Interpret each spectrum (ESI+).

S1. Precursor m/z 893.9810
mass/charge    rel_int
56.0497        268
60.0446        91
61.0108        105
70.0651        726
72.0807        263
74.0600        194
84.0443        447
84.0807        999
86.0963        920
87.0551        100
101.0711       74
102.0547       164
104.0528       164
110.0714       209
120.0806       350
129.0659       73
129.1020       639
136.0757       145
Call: Small ions: 136.0757 C8H10NO+, 129.1020 C6H13N2O+, 129.0659 C5H9N2O2+, 120.0806 C8H10N+, 102.0547 C4H8NO2+, 101.0711 C4H9N2O+, 87.0551 C3H7N2O+, 86.0963 C5H12N+, 84.0807 C5H10N+, 84.0443 C4H6NO+, 74.0600 C3H8NO+, 72.0807 C4H10N+, 70.0651 C4H8N+, 60.0446 C2H6NO+, 56.0497 C3H6N+. Possible markers: 120.0806 (phenylalanine immonium), 86.0963 (leucine or isoleucine immonium), 84.0807 (lysine or pipecolate immonium). It comes off at 4.6 min.

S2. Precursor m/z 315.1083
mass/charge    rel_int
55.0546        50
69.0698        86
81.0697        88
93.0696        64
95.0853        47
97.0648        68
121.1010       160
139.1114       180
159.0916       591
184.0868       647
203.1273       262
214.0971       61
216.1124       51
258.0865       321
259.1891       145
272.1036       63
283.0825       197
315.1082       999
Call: Best ion formula, uncertain: C15H15N4O4+. It comes off at 4.5 min.
Annotated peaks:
- 315.1082 precursor
- 283.0825 C14H11N4O3+ loss of CH4O
- 272.1036 C14H14N3O3+ loss of HNCO
- 258.0865 C13H12N3O3+ loss of C2H3NO
- 216.1124 C12H14N3O+ loss of C3HNO3
- 214.0971 C12H12N3O+
- 184.0868 C11H10N3+
- 159.0916 C10H11N2+
- 97.0648 C6H9O+
- 95.0853 C7H11+
- 93.0696 C7H9+
- 81.0697 C6H9+
- 69.0698 C5H9+
- 55.0546 C4H7+

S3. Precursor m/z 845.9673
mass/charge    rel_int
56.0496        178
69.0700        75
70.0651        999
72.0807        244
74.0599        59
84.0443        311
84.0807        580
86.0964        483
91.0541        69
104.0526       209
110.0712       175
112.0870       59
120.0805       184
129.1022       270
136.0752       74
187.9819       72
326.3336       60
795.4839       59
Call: Small ions: 129.1022 C6H13N2O+, 120.0805 C8H10N+, 110.0712 C5H8N3+, 91.0541 C7H7+, 86.0964 C5H12N+, 84.0807 C5H10N+, 84.0443 C4H6NO+, 74.0599 C3H8NO+, 72.0807 C4H10N+, 70.0651 C4H8N+, 69.0700 C5H9+, 56.0496 C3H6N+. Possible markers: 120.0805 (phenylalanine immonium), 110.0712 (histidine immonium), 86.0964 (leucine or isoleucine immonium). It comes off at 4.6 min.

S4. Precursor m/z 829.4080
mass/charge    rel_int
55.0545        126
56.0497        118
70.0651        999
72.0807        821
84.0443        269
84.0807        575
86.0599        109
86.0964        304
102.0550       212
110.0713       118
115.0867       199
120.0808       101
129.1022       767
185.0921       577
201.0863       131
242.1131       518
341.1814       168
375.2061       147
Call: Small ions: 129.1022 C6H13N2O+, 120.0808 C8H10N+, 115.0867 C5H11N2O+, 102.0550 C4H8NO2+, 86.0964 C5H12N+, 86.0599 C4H8NO+, 84.0807 C5H10N+, 84.0443 C4H6NO+, 72.0807 C4H10N+, 70.0651 C4H8N+, 56.0497 C3H6N+, 55.0545 C4H7+. Possible markers: 86.0964 (leucine or isoleucine immonium), 84.0807 (lysine or pipecolate immonium), 84.0443 (glutamate or glutamine fragment). It comes off at 4.5 min.

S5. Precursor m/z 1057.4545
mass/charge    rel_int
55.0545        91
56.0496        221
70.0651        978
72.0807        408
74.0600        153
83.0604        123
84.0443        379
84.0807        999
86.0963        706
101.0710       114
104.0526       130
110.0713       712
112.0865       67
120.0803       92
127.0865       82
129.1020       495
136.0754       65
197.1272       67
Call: Small ions: 129.1020 C6H13N2O+, 127.0865 C6H11N2O+, 120.0803 C8H10N+, 112.0865 C5H10N3+, 110.0713 C5H8N3+, 101.0710 C4H9N2O+, 86.0963 C5H12N+, 84.0807 C5H10N+, 84.0443 C4H6NO+, 83.0604 C4H7N2+, 74.0600 C3H8NO+, 72.0807 C4H10N+, 70.0651 C4H8N+, 56.0496 C3H6N+, 55.0545 C4H7+. Possible markers: 110.0713 (histidine immonium), 86.0963 (leucine or isoleucine immonium), 84.0807 (lysine or pipecolate immonium). It comes off at 4.5 min.

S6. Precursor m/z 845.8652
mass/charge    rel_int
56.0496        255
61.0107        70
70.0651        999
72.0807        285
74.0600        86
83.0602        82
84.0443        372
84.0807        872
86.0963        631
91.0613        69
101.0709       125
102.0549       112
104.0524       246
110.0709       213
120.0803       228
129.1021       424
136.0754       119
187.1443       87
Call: Small ions: 129.1021 C6H13N2O+, 120.0803 C8H10N+, 110.0709 C5H8N3+, 102.0549 C4H8NO2+, 101.0709 C4H9N2O+, 86.0963 C5H12N+, 84.0807 C5H10N+, 84.0443 C4H6NO+, 83.0602 C4H7N2+, 74.0600 C3H8NO+, 72.0807 C4H10N+, 70.0651 C4H8N+, 56.0496 C3H6N+. Possible markers: 120.0803 (phenylalanine immonium), 110.0709 (histidine immonium), 86.0963 (leucine or isoleucine immonium). It comes off at 4.6 min.

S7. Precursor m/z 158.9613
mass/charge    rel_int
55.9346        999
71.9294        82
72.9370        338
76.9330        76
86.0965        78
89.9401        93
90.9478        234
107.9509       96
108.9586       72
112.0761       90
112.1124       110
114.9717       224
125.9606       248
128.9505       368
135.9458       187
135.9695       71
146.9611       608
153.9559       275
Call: Likely inorganic or metal-containing ion. It comes off at 4.5 min.

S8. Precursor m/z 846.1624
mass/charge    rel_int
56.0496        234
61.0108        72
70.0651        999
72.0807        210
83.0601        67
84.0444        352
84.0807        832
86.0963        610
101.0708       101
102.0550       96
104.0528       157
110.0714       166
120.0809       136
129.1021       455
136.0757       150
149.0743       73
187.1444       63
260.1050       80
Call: Small ions: 136.0757 C8H10NO+, 129.1021 C6H13N2O+, 120.0809 C8H10N+, 102.0550 C4H8NO2+, 101.0708 C4H9N2O+, 86.0963 C5H12N+, 84.0807 C5H10N+, 84.0444 C4H6NO+, 83.0601 C4H7N2+, 72.0807 C4H10N+, 70.0651 C4H8N+, 56.0496 C3H6N+. Possible markers: 136.0757 (tyrosine immonium), 86.0963 (leucine or isoleucine immonium), 84.0807 (lysine or pipecolate immonium). It comes off at 4.6 min.

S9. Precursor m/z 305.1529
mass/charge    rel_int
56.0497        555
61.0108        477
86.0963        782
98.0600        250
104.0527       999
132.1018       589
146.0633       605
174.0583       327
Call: [M+H]+ of C13H24N2O4S; a weak lead is N-acetyl-methionyl-leucine, CSCCC(NC(C)=O)C(=O)NC(CC(C)C)C(=O)O or something close to it. Likely class: Carboxylic acids and derivatives. It comes off at 4.6 min.
Structure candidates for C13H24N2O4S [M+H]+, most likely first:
- N-acetyl-methionyl-leucine, CSCCC(NC(C)=O)C(=O)NC(CC(C)C)C(=O)O (42%)
- N-acetyl-methionyl-isoleucine, CCC(C)C(NC(=O)C(CCSC)NC(C)=O)C(=O)O (10%)
- something else (48%)
Annotated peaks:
- 174.0583 C7H12NO2S+
- 146.0633 C6H12NOS+
- 132.1018 C6H14NO2+
- 104.0527 C4H10NS+
- 98.0600 C5H8NO+
- 86.0963 C5H12N+
- 61.0108 C2H5S+
- 56.0497 C3H6N+

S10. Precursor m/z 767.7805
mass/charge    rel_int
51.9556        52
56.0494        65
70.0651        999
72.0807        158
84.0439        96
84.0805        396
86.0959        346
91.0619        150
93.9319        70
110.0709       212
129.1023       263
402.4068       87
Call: Small ions: 129.1023 C6H13N2O+, 110.0709 C5H8N3+, 86.0959 C5H12N+, 84.0805 C5H10N+, 84.0439 C4H6NO+, 72.0807 C4H10N+, 70.0651 C4H8N+, 56.0494 C3H6N+. Possible markers: 110.0709 (histidine immonium), 86.0959 (leucine or isoleucine immonium), 84.0805 (lysine or pipecolate immonium). It comes off at 4.4 min.

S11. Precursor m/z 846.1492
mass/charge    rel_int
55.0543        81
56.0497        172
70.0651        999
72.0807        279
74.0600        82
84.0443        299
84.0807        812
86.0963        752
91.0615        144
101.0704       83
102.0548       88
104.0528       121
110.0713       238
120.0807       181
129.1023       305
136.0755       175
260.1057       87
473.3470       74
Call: Small ions: 136.0755 C8H10NO+, 129.1023 C6H13N2O+, 120.0807 C8H10N+, 102.0548 C4H8NO2+, 101.0704 C4H9N2O+, 86.0963 C5H12N+, 84.0807 C5H10N+, 84.0443 C4H6NO+, 74.0600 C3H8NO+, 72.0807 C4H10N+, 70.0651 C4H8N+, 56.0497 C3H6N+, 55.0543 C4H7+. Possible markers: 136.0755 (tyrosine immonium), 120.0807 (phenylalanine immonium), 86.0963 (leucine or isoleucine immonium). It comes off at 4.6 min.

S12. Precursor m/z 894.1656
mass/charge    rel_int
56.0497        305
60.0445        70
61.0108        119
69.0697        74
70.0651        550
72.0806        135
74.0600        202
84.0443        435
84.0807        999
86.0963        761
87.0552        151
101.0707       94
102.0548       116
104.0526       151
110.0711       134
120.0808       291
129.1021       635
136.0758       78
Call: Small ions: 136.0758 C8H10NO+, 129.1021 C6H13N2O+, 120.0808 C8H10N+, 110.0711 C5H8N3+, 102.0548 C4H8NO2+, 101.0707 C4H9N2O+, 87.0552 C3H7N2O+, 86.0963 C5H12N+, 84.0807 C5H10N+, 84.0443 C4H6NO+, 74.0600 C3H8NO+, 72.0806 C4H10N+, 70.0651 C4H8N+, 69.0697 C5H9+, 60.0445 C2H6NO+, 56.0497 C3H6N+. Possible markers: 120.0808 (phenylalanine immonium), 86.0963 (leucine or isoleucine immonium), 84.0807 (lysine or pipecolate immonium). It comes off at 4.6 min.

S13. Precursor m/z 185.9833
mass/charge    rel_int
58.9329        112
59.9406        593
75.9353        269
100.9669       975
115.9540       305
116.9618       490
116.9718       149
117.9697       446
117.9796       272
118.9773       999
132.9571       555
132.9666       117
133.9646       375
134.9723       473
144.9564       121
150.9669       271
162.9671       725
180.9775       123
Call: Likely inorganic or metal-containing ion. It comes off at 4.4 min.

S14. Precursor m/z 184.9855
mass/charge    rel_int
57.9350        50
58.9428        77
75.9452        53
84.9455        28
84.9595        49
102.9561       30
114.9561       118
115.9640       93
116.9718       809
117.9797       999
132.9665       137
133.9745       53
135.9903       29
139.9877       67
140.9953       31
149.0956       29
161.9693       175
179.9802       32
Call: Likely inorganic or metal-containing ion. It comes off at 4.5 min.

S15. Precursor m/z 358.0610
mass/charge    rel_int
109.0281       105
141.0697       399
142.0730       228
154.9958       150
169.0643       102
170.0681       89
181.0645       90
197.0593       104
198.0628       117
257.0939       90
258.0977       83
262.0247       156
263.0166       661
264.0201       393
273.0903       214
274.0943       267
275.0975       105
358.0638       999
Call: Likely metal adduct ion. It comes off at 4.6 min.

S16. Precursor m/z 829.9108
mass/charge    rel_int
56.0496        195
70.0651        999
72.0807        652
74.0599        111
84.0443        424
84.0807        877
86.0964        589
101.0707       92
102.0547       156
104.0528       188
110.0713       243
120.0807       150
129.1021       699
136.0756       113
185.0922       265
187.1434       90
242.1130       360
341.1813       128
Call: Small ions: 136.0756 C8H10NO+, 129.1021 C6H13N2O+, 120.0807 C8H10N+, 102.0547 C4H8NO2+, 101.0707 C4H9N2O+, 86.0964 C5H12N+, 84.0807 C5H10N+, 84.0443 C4H6NO+, 74.0599 C3H8NO+, 72.0807 C4H10N+, 70.0651 C4H8N+, 56.0496 C3H6N+. Possible markers: 120.0807 (phenylalanine immonium), 86.0964 (leucine or isoleucine immonium), 84.0807 (lysine or pipecolate immonium). It comes off at 4.5 min.

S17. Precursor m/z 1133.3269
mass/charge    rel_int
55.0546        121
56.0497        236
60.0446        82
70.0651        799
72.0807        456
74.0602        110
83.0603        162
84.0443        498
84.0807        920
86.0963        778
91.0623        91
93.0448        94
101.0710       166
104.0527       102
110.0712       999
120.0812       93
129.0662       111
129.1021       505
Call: Small ions: 129.1021 C6H13N2O+, 120.0812 C8H10N+, 110.0712 C5H8N3+, 101.0710 C4H9N2O+, 93.0448 C5H5N2+, 86.0963 C5H12N+, 84.0807 C5H10N+, 84.0443 C4H6NO+, 83.0603 C4H7N2+, 74.0602 C3H8NO+, 72.0807 C4H10N+, 70.0651 C4H8N+, 60.0446 C2H6NO+, 56.0497 C3H6N+, 55.0546 C4H7+. Possible markers: 110.0712 (histidine immonium), 86.0963 (leucine or isoleucine immonium), 84.0807 (lysine or pipecolate immonium). It comes off at 4.5 min.

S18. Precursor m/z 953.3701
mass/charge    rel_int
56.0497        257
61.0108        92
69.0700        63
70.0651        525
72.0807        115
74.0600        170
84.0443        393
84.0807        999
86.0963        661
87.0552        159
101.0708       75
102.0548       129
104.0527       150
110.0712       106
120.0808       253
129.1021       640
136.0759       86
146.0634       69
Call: Small ions: 136.0759 C8H10NO+, 129.1021 C6H13N2O+, 120.0808 C8H10N+, 110.0712 C5H8N3+, 102.0548 C4H8NO2+, 101.0708 C4H9N2O+, 87.0552 C3H7N2O+, 86.0963 C5H12N+, 84.0807 C5H10N+, 84.0443 C4H6NO+, 74.0600 C3H8NO+, 72.0807 C4H10N+, 70.0651 C4H8N+, 69.0700 C5H9+, 56.0497 C3H6N+. Possible markers: 120.0808 (phenylalanine immonium), 86.0963 (leucine or isoleucine immonium), 84.0807 (lysine or pipecolate immonium). It comes off at 4.6 min.

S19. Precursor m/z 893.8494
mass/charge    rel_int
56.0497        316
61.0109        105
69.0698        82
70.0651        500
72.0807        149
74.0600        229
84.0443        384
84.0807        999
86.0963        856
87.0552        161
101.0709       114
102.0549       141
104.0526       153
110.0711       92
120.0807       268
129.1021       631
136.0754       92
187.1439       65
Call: Small ions: 129.1021 C6H13N2O+, 120.0807 C8H10N+, 110.0711 C5H8N3+, 102.0549 C4H8NO2+, 101.0709 C4H9N2O+, 87.0552 C3H7N2O+, 86.0963 C5H12N+, 84.0807 C5H10N+, 84.0443 C4H6NO+, 74.0600 C3H8NO+, 72.0807 C4H10N+, 70.0651 C4H8N+, 69.0698 C5H9+, 56.0497 C3H6N+. Possible markers: 120.0807 (phenylalanine immonium), 86.0963 (leucine or isoleucine immonium), 84.0807 (lysine or pipecolate immonium). It comes off at 4.6 min.

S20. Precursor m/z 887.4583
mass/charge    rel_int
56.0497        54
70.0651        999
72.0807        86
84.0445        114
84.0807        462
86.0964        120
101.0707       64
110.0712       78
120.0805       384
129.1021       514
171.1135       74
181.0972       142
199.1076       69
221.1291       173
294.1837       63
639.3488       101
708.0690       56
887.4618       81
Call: Best ion formula, uncertain: C44H64N8NaO10+. Another ion of the same compound would help confirm this. It comes off at 4.5 min.
Annotated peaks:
- 887.4618 precursor
- 199.1076 C9H15N2O3+
- 181.0972 C9H13N2O2+
- 129.1021 C6H13N2O+
- 120.0805 C8H10N+
- 110.0712 C5H8N3+
- 101.0707 C4H9N2O+
- 86.0964 C5H12N+
- 84.0807 C5H10N+
- 84.0445 C4H6NO+
- 72.0807 C4H10N+
- 70.0651 C4H8N+
- 56.0497 C3H6N+

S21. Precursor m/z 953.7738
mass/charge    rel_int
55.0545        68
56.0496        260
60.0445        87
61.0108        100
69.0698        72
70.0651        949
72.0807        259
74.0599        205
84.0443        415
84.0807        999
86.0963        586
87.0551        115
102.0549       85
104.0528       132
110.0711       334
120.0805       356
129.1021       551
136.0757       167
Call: Small ions: 136.0757 C8H10NO+, 129.1021 C6H13N2O+, 120.0805 C8H10N+, 110.0711 C5H8N3+, 102.0549 C4H8NO2+, 87.0551 C3H7N2O+, 86.0963 C5H12N+, 84.0807 C5H10N+, 84.0443 C4H6NO+, 74.0599 C3H8NO+, 72.0807 C4H10N+, 70.0651 C4H8N+, 69.0698 C5H9+, 60.0445 C2H6NO+, 56.0496 C3H6N+, 55.0545 C4H7+. Possible markers: 136.0757 (tyrosine immonium), 120.0805 (phenylalanine immonium), 110.0711 (histidine immonium). It comes off at 4.6 min.

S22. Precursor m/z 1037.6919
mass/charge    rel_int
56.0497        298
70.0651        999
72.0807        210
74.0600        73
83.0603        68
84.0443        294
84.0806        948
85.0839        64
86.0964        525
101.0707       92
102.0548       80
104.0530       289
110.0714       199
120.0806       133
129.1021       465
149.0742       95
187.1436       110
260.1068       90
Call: Small ions: 129.1021 C6H13N2O+, 120.0806 C8H10N+, 102.0548 C4H8NO2+, 101.0707 C4H9N2O+, 86.0964 C5H12N+, 84.0806 C5H10N+, 84.0443 C4H6NO+, 83.0603 C4H7N2+, 74.0600 C3H8NO+, 72.0807 C4H10N+, 70.0651 C4H8N+, 56.0497 C3H6N+. Possible markers: 86.0964 (leucine or isoleucine immonium), 84.0806 (lysine or pipecolate immonium), 84.0443 (glutamate or glutamine fragment). It comes off at 4.5 min.

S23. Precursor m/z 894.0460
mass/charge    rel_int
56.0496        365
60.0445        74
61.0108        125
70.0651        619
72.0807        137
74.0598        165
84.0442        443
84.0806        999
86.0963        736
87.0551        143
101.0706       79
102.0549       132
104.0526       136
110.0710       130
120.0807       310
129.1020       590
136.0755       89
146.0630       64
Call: Small ions: 136.0755 C8H10NO+, 129.1020 C6H13N2O+, 120.0807 C8H10N+, 110.0710 C5H8N3+, 102.0549 C4H8NO2+, 101.0706 C4H9N2O+, 87.0551 C3H7N2O+, 86.0963 C5H12N+, 84.0806 C5H10N+, 84.0442 C4H6NO+, 74.0598 C3H8NO+, 72.0807 C4H10N+, 70.0651 C4H8N+, 60.0445 C2H6NO+, 56.0496 C3H6N+. Possible markers: 120.0807 (phenylalanine immonium), 86.0963 (leucine or isoleucine immonium), 84.0806 (lysine or pipecolate immonium). It comes off at 4.6 min.

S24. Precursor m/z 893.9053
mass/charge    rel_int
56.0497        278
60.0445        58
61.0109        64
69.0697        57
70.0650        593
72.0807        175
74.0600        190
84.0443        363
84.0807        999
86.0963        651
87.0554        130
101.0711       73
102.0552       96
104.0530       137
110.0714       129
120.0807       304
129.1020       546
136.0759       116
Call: Small ions: 136.0759 C8H10NO+, 129.1020 C6H13N2O+, 120.0807 C8H10N+, 102.0552 C4H8NO2+, 101.0711 C4H9N2O+, 87.0554 C3H7N2O+, 86.0963 C5H12N+, 84.0807 C5H10N+, 84.0443 C4H6NO+, 74.0600 C3H8NO+, 72.0807 C4H10N+, 70.0650 C4H8N+, 69.0697 C5H9+, 60.0445 C2H6NO+, 56.0497 C3H6N+. Possible markers: 120.0807 (phenylalanine immonium), 86.0963 (leucine or isoleucine immonium), 84.0807 (lysine or pipecolate immonium). It comes off at 4.6 min.

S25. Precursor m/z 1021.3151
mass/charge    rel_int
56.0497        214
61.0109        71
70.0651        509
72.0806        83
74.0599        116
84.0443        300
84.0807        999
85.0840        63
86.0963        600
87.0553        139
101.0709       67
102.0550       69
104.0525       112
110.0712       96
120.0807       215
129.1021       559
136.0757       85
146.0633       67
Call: Small ions: 136.0757 C8H10NO+, 129.1021 C6H13N2O+, 120.0807 C8H10N+, 110.0712 C5H8N3+, 102.0550 C4H8NO2+, 101.0709 C4H9N2O+, 87.0553 C3H7N2O+, 86.0963 C5H12N+, 84.0807 C5H10N+, 84.0443 C4H6NO+, 74.0599 C3H8NO+, 72.0806 C4H10N+, 70.0651 C4H8N+, 56.0497 C3H6N+. Possible markers: 120.0807 (phenylalanine immonium), 86.0963 (leucine or isoleucine immonium), 84.0807 (lysine or pipecolate immonium). It comes off at 4.6 min.

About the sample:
Organism or sample type: Mus musculus
Instrument: Q Exactive
Preparation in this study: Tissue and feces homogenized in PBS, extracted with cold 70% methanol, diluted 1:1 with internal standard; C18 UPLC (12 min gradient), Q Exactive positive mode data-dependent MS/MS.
Genotype: Baat knockout
Material: liver
Extract: 70% methanol
Study: BAAT knockout mouse metabolome
